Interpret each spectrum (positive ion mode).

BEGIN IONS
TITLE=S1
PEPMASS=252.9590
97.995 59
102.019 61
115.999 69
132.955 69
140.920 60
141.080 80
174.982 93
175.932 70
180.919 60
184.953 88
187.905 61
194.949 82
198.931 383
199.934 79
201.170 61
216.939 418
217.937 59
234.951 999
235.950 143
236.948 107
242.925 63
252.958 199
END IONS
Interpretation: Losses from the precursor: 2 H2O to 216.939. tR 0.6 min.

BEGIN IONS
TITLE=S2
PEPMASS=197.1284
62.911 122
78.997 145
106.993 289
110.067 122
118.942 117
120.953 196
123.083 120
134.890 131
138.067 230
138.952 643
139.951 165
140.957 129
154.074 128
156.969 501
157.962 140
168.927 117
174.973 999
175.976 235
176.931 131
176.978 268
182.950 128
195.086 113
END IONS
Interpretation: No confident match or formula. tR 0.8 min.

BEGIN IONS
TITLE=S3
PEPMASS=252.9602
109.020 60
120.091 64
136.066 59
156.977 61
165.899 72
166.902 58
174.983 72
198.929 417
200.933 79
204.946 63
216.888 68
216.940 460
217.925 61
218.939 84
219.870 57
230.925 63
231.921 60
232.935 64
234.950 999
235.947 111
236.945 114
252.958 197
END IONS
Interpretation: Likely inorganic or metal-containing ion. Confidence 0.80. tR 1.3 min.

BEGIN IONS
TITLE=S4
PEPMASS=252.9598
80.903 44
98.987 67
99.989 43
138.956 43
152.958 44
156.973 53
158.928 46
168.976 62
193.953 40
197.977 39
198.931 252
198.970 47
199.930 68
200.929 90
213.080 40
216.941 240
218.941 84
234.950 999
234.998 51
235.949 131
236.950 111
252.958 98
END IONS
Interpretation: Likely inorganic or metal-containing ion. This scan alone may not settle the call. Confidence 0.75. tR 1.9 min.

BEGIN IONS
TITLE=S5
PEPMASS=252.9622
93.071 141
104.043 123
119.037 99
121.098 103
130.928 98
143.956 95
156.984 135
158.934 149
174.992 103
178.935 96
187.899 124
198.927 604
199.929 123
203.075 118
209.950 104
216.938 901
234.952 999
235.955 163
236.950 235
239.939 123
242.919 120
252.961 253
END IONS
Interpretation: Losses from the precursor: H2O to 234.952. tR 2.4 min.

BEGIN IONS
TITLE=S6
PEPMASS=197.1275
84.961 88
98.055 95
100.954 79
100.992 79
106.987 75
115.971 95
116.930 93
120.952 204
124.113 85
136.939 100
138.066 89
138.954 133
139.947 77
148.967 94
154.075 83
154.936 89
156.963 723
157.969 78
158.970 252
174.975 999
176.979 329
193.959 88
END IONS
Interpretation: No confident match or formula. tR 2.8 min.

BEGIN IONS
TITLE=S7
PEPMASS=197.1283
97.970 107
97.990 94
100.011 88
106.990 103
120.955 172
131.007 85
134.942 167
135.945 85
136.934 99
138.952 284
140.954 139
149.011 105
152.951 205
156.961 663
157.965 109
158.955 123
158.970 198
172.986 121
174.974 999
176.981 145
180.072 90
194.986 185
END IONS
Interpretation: Unknown. tR 3.4 min.

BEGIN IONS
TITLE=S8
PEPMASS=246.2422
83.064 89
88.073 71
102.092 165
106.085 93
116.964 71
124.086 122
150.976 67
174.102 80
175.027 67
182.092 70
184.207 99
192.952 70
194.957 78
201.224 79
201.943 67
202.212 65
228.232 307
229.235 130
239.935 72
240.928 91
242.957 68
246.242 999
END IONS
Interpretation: Losses from the precursor: H2O to 228.232. Peaks explained: 228.232 C14H30NO+, 184.207 C12H26N+, 106.085 C4H12NO2+, 102.092 C5H12NO+. Ion formula probably C14H32NO2+. tR 4.6 min.

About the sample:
Acquired on: maXis
Study design: Human breast milk was extracted with different solvents to compare extraction efficiency for untargeted metabolomics. Runs include blanks, dilution tests and solvent screen samples.
Run type: blank
Method: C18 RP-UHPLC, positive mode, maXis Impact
Study: Breast Milk metabolomics - Solvent Screen
